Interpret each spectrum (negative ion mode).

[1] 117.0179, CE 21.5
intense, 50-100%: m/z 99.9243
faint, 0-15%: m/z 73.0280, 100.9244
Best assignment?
Reads as inorganic or metal-containing ion. The spectrum may be mixed. Observed at 22.3 min.

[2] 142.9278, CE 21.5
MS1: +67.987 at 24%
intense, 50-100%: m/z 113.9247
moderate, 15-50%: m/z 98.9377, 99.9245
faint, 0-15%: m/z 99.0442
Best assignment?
Reads as inorganic or metal-containing ion. Observed at 22.3 min.

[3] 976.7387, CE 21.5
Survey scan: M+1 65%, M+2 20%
intense, 50-100%: m/z 279.2329 [C18H31O2-], 976.7371 [C57H103NO9P- (precursor)]
faint, 0-15%: m/z 69.9914, 279.2010, 279.2654, 415.2259 [C21H36O6P-], 714.5088 [C39H73NO8P-]
Annotation?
Likely formula C57H104NO9P ([M-H]-, ion C57H103NO9P-). Observed at 22.3 min.
Structure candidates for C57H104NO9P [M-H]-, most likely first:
CCCCCC=CCC=CCCCCCCCC(=O)OCC(COP(=O)(O)OCCNC(=O)CCCCCCCCCCCCCCC)OC(=O)CCCCCCCC=CCC=CCCCCC (0.30)
CCCCCC=CCC=CCCCCCCCC(=O)NCCOP(=O)(O)OCC(COC(=O)CCCCCCCC=CCC=CCCCCC)OC(=O)CCCCCCCCCCCCCCC (0.07)
none of these (0.63)

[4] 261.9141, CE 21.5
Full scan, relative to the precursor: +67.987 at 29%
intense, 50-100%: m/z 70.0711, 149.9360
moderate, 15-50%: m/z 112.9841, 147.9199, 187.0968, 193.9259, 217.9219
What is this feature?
Reads as inorganic or metal-containing ion. Observed at 22.3 min.

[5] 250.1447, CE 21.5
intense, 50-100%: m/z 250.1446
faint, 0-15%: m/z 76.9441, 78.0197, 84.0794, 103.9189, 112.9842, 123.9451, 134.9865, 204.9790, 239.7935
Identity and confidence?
Reads as inorganic or metal-containing ion. Observed at 22.3 min.

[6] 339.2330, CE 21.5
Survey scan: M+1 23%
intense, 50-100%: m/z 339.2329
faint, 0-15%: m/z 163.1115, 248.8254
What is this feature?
[M-H]- of C23H32O2, probably 2,2`-Methylenebis(6-tert-butyl-p-cresol), Cc1cc(Cc2cc(C)cc(C(C)(C)C)c2O)c(O)c(C(C)(C)C)c1. Observed at 22.3 min.

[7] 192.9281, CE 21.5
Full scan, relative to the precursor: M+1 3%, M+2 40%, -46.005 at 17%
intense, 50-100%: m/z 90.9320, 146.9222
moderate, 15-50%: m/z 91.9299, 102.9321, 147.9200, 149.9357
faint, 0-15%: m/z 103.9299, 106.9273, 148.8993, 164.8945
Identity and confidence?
Reads as inorganic or metal-containing ion. Observed at 22.3 min.

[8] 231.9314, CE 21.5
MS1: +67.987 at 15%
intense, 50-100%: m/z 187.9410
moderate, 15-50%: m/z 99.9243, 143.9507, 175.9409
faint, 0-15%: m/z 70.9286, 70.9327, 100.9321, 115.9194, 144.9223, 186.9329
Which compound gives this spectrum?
Reads as inorganic or metal-containing ion. Observed at 22.4 min.

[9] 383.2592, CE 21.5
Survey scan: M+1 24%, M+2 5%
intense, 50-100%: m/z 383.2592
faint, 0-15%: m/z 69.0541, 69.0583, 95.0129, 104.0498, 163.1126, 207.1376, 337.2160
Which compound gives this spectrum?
Ion formula C25H35O3-; adduct and structure open. A better scan would help confirm this. Observed at 22.4 min.

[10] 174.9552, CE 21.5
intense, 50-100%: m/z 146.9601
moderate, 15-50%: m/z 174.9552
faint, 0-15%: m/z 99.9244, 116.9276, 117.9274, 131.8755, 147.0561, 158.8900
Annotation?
Reads as inorganic or metal-containing ion. Observed at 22.4 min.

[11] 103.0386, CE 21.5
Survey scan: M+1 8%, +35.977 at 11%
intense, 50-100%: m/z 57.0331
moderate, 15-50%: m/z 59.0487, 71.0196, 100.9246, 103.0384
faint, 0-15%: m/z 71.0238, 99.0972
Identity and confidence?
Losses from the precursor: CO2 to 59.0487, CH2O2 to 57.0331. No formula scored well. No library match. Observed at 22.4 min.

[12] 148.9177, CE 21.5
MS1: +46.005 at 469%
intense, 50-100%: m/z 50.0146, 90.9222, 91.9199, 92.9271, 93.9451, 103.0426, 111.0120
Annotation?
Reads as inorganic or metal-containing ion. Observed at 22.4 min.

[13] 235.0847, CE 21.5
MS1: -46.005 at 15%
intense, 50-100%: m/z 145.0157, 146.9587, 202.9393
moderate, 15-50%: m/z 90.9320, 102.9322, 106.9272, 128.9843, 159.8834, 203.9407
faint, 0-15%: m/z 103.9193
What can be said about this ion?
Reads as inorganic or metal-containing ion. A better scan would help confirm this. Observed at 22.4 min.

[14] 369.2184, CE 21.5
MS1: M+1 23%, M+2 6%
intense, 50-100%: m/z 233.1651 [C14H21N2O-], 295.1819 [C19H23N2O-]
faint, 0-15%: m/z 121.0778 [C7H9N2-], 257.9830
Which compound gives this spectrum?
Best ion formula, uncertain: C22H29N2O3-. A better scan would help confirm this. Observed at 22.4 min.

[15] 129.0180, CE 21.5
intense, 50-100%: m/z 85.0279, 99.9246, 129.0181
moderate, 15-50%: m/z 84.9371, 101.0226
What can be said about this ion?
Reads as inorganic or metal-containing ion. A better scan would help confirm this. The spectrum may be mixed. Observed at 22.4 min.

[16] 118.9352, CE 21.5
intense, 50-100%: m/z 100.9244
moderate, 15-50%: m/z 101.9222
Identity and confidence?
Reads as inorganic or metal-containing ion. A better scan would help confirm this. The spectrum may be mixed. Observed at 22.4 min.

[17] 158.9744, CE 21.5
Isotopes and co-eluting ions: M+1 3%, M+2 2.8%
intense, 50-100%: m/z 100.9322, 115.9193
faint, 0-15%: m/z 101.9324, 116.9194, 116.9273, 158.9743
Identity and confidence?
Reads as inorganic or metal-containing ion. Observed at 22.5 min.

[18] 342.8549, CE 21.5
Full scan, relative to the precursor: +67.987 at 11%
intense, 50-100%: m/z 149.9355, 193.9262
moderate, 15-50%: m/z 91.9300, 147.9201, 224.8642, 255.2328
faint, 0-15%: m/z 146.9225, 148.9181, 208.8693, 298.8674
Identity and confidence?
Reads as inorganic or metal-containing ion. Observed at 22.5 min.

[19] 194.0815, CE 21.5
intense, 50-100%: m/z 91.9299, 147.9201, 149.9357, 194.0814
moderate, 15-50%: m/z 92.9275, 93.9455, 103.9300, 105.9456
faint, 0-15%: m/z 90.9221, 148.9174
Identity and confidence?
Reads as inorganic or metal-containing ion. The spectrum may be mixed. Observed at 22.5 min.

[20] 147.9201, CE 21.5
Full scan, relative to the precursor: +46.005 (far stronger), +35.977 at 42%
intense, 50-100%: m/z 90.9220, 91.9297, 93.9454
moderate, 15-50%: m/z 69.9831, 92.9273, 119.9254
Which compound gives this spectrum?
Reads as inorganic or metal-containing ion. Observed at 22.5 min.

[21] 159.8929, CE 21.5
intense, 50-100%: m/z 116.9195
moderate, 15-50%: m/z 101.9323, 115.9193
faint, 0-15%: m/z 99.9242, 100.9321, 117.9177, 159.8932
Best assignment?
Reads as inorganic or metal-containing ion. The spectrum may be mixed. Observed at 22.5 min.

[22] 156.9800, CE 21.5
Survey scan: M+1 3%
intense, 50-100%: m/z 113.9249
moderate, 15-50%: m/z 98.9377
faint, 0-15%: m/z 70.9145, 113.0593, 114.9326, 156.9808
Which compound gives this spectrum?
Reads as inorganic or metal-containing ion. Observed at 22.5 min.

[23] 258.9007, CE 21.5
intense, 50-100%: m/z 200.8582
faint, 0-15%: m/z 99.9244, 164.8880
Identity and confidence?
Reads as inorganic or metal-containing ion. A better scan would help confirm this. Observed at 22.5 min.

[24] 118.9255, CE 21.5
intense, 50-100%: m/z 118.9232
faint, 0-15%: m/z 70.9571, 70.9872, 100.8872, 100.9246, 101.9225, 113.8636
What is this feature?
Reads as inorganic or metal-containing ion. The spectrum may be mixed. Observed at 22.5 min.

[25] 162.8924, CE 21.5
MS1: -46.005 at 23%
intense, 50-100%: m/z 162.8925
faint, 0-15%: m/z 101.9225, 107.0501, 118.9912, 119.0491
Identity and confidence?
Reads as inorganic or metal-containing ion. A better scan would help confirm this. Observed at 22.5 min.

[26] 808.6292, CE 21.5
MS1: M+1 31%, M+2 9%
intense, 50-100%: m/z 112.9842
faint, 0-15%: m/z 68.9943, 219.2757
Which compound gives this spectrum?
Best ion formula, uncertain: C45H87NNaO9-. Another ion of the same compound would help confirm this. Observed at 22.5 min.

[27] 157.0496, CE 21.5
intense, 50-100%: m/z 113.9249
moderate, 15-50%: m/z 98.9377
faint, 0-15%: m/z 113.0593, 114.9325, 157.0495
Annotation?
Reads as inorganic or metal-containing ion. The spectrum may be mixed. Observed at 22.5 min.

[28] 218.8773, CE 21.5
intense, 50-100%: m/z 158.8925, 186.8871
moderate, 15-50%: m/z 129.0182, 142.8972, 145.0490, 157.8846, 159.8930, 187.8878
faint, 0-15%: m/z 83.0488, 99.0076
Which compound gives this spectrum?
Reads as inorganic or metal-containing ion. The spectrum may be mixed. Observed at 22.5 min.

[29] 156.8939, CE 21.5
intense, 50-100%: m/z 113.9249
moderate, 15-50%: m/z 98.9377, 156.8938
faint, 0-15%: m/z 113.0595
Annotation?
Reads as inorganic or metal-containing ion. The spectrum may be mixed. Observed at 22.5 min.

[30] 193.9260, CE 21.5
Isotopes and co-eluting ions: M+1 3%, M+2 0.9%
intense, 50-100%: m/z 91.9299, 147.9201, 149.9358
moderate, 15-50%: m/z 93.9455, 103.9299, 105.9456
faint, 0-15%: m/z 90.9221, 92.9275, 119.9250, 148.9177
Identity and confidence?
Reads as inorganic or metal-containing ion. Observed at 22.5 min.

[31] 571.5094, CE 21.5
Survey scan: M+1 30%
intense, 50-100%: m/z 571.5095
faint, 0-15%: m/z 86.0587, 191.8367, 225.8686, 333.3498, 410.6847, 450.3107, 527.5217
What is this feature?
Reads as inorganic or metal-containing ion. Observed at 22.5 min.

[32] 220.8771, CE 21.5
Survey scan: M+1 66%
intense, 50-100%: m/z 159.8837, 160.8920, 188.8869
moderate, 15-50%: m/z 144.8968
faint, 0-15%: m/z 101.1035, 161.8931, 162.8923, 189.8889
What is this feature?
Reads as inorganic or metal-containing ion. Observed at 22.5 min.

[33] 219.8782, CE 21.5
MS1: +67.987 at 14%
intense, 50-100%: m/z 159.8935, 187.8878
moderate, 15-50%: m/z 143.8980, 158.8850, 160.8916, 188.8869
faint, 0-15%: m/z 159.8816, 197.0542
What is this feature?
Reads as inorganic or metal-containing ion. Observed at 22.5 min.

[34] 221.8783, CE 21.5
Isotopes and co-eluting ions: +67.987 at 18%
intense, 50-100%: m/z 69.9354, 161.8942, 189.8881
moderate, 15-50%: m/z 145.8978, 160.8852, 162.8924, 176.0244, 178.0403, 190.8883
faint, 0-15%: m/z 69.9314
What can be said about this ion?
Reads as inorganic or metal-containing ion. Observed at 22.5 min.

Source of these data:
Sample origin: Solanum lycopersicum
Mass spectrometer: Thermo Q Exactive Plus Orbitrap
Method: C30 reversed phase, negative mode
Treatment: hypoxia (48 h waterlogging)
Strain: Moneymaker
Extract: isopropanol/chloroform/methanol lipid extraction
Material: roots
Sample: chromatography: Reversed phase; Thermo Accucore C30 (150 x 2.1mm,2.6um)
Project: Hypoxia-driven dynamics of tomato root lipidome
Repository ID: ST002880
